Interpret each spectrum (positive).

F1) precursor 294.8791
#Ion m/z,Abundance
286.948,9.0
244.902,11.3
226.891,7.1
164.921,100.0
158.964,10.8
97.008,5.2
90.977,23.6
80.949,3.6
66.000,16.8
Likely inorganic or metal-containing ion. Estimated probability 0.80. Observed at 2041 s. CE 27.5.

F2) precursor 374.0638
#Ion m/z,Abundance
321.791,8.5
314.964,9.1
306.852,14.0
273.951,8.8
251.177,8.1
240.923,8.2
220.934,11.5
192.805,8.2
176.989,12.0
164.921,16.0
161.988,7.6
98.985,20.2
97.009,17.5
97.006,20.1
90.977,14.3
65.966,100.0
Likely inorganic or metal-containing ion. Estimated probability 0.65. Observed at 2041 s. CE 27.5.

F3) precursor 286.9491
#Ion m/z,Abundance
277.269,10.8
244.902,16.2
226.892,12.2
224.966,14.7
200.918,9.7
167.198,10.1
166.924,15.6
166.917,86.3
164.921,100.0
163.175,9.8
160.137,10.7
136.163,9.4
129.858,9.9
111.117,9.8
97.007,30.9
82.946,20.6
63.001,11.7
Likely inorganic or metal-containing ion. Estimated probability 0.80. The spectrum may be mixed. Observed at 2044 s. CE 27.5.

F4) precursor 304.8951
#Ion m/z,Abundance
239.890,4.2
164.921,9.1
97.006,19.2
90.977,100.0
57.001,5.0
Likely inorganic or metal-containing ion. A better scan would help confirm this. Estimated probability 0.78. Observed at 2044 s. CE 27.5.

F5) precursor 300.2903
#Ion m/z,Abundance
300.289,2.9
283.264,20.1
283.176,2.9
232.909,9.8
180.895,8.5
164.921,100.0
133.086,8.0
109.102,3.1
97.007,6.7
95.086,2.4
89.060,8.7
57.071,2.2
Ion formula probably C18H38NO2+. Much of the strong signal is not assigned to this ion. The spectrum may be mixed. Observed at 2044 s. CE 27.5.

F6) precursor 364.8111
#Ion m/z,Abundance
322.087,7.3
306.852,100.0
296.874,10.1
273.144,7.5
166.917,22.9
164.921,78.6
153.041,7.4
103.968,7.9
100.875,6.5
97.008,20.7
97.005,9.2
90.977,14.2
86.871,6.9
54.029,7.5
Likely inorganic or metal-containing ion. Estimated probability 0.80. Observed at 2045 s. CE 27.5.

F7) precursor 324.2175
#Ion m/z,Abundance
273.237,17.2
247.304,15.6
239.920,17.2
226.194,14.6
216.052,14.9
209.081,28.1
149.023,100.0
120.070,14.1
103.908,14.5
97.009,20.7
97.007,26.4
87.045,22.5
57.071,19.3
Ion formula probably C18H30NO4+. Class: Benzene and substituted derivatives. Estimated probability 0.79. Observed at 2046 s. CE 27.5.
Annotated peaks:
m/z 209.081 C11H13O4+
m/z 149.023 C8H5O3+
m/z 87.045 C4H7O2+
m/z 57.071 C4H9+

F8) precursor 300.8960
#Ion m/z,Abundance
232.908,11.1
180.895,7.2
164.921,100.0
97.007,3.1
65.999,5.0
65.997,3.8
Likely inorganic or metal-containing ion. Estimated probability 0.80. Observed at 2046 s. CE 27.5.

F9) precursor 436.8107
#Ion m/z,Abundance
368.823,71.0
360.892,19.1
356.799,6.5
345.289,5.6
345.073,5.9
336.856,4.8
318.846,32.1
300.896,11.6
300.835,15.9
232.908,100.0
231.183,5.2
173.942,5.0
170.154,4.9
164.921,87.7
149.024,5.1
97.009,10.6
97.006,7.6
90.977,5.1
Likely inorganic or metal-containing ion. Estimated probability 0.80. The spectrum may be mixed. Observed at 2047 s. CE 27.5.

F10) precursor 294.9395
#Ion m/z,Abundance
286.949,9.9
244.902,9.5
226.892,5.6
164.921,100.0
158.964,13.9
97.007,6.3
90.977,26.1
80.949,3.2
Likely inorganic or metal-containing ion. Estimated probability 0.80. The spectrum may be mixed. Observed at 2047 s. CE 27.5.

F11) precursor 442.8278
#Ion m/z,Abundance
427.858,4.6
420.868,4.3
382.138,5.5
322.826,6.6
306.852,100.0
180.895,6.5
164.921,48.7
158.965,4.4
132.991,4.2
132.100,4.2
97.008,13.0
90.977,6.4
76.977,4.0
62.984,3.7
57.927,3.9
Likely inorganic or metal-containing ion. Estimated probability 0.80. Observed at 2048 s. CE 27.5.

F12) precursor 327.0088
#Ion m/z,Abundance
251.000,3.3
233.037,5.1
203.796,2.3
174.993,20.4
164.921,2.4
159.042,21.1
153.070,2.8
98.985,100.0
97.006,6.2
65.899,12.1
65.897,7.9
Ion formula probably C9H19Cl3O4P+. Observed at 2048 s. CE 27.5.

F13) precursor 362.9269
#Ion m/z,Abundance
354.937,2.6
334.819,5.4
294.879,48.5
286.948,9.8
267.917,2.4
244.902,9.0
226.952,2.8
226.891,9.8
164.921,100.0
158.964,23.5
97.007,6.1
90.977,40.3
Likely inorganic or metal-containing ion. Estimated probability 0.80. The spectrum may be mixed. Observed at 2049 s. CE 27.5.

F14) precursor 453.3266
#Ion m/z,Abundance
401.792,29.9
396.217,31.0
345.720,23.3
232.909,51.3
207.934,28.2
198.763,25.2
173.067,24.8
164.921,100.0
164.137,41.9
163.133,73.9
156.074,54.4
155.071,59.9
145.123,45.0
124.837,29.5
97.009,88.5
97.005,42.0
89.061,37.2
Composition C22H46NO8+; not identified further. The selected precursor is its M+1 isotope peak. Observed at 2049 s. CE 27.5.

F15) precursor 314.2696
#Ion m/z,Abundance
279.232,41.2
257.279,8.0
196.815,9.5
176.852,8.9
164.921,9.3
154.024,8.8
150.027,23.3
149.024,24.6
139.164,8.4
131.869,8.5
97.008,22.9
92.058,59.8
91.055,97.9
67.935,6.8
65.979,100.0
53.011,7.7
Ion formula probably C18H36NO3+. Much of the strong signal is not assigned to this ion. The spectrum may be mixed. Observed at 2050 s. CE 27.5.

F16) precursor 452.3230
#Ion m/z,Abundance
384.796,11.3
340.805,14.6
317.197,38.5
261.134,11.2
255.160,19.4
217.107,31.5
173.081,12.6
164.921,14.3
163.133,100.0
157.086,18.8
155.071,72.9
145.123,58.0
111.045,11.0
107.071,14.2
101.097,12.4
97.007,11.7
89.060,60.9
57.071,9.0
[M+NH4]+ of C22H42O8; best candidate, uncertain: Bis[2-(2-butoxyethoxy)ethyl] hexandioate, CCCCOCCOCCOC(=O)CCCCC(=O)OCCOCCOCCCC. Estimated probability 0.69. Observed at 2051 s. CE 27.5.
Chance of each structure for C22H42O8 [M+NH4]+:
Bis[2-(2-butoxyethoxy)ethyl] hexandioate, CCCCOCCOCCOC(=O)CCCCC(=O)OCCOCCOCCCC: 0.69
other: 0.31
Annotated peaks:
m/z 217.107 C10H17O5+
m/z 173.081 C8H13O4+
m/z 163.133 C8H19O3+
m/z 157.086 C8H13O3+
m/z 155.071 C8H11O3+
m/z 145.123 C8H17O2+
m/z 111.045 C6H7O2+
m/z 107.071 C4H11O3+
m/z 101.097 C6H13O+
m/z 89.060 C4H9O2+
m/z 57.071 C4H9+

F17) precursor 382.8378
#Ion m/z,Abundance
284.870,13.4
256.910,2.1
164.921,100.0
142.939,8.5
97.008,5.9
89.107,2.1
Likely inorganic or metal-containing ion. Estimated probability 0.80. Observed at 2052 s. CE 27.5.

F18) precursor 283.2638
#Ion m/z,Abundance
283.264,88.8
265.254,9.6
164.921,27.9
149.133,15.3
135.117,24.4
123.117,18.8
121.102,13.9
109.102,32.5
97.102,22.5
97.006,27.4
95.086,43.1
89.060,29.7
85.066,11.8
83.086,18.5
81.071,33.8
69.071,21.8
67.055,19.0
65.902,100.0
Likely formula C18H34O2 ([M+H]+, ion C18H35O2+). Estimated probability 0.72. Observed at 2052 s. CE 27.5.
Annotated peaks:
m/z 283.264 C18H35O2+ (precursor)
m/z 265.254 C18H33O+ (H2O lost)
m/z 149.133 C11H17+
m/z 135.117 C10H15+
m/z 123.117 C9H15+
m/z 121.102 C9H13+
m/z 109.102 C8H13+
m/z 97.102 C7H13+
m/z 95.086 C7H11+
m/z 85.066 C5H9O+
m/z 83.086 C6H11+
m/z 81.071 C6H9+
m/z 69.071 C5H9+
m/z 67.055 C5H7+

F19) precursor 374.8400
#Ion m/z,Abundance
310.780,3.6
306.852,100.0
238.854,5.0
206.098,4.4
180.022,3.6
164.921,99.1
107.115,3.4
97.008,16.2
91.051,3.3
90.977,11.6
Likely inorganic or metal-containing ion. Estimated probability 0.80. Observed at 2054 s. CE 27.5.

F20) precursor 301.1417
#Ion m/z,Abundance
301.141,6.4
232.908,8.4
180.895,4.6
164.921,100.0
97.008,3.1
Composition C16H22NaO4+; not identified further. Another ion of the same compound would help confirm this. Much of the strong signal is not assigned to this ion. The spectrum may be mixed. Observed at 2055 s. CE 27.5.

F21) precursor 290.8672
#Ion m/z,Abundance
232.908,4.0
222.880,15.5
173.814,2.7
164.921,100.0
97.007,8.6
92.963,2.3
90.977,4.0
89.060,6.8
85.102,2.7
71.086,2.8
Likely inorganic or metal-containing ion. Estimated probability 0.80. Observed at 2055 s. CE 27.5.

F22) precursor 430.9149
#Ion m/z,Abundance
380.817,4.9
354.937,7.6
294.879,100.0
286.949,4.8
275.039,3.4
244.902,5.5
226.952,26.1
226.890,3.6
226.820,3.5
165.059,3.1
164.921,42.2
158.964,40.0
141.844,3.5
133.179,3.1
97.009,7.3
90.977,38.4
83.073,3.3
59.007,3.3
Likely inorganic or metal-containing ion. Estimated probability 0.80. The spectrum may be mixed. Observed at 2056 s. CE 27.5.

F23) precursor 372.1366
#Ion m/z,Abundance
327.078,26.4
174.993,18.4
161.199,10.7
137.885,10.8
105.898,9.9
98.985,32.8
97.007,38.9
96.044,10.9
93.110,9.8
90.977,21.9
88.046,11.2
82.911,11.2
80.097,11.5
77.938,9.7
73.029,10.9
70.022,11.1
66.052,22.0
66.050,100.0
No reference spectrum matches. Formula: undetermined. Low-mass fragments fit 73.029 C3H5O2+. The spectrum may be mixed. Observed at 2057 s. CE 27.5.

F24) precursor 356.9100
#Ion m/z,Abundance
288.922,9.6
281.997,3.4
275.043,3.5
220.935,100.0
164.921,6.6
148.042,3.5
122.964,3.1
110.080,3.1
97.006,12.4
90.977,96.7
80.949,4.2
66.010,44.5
Likely inorganic or metal-containing ion. Estimated probability 0.80. Observed at 2057 s. CE 27.5.

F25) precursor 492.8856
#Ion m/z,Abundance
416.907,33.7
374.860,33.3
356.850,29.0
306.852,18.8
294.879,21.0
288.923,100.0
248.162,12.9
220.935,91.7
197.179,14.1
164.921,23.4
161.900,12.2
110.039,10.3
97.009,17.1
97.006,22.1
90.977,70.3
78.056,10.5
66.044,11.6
Likely inorganic or metal-containing ion. Estimated probability 0.80. Observed at 2058 s. CE 27.5.

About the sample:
Organism: Homo sapiens
Mass spectrometer: Thermo Q Exactive Orbitrap
This injection: strain: TERT-hWA; treatment: adipogenic differentiation cocktail; method: ACN phase; reversed phase C18; positive mode; material: Adipocyte spheroids; extract: ACN phase; time: day 12
Title: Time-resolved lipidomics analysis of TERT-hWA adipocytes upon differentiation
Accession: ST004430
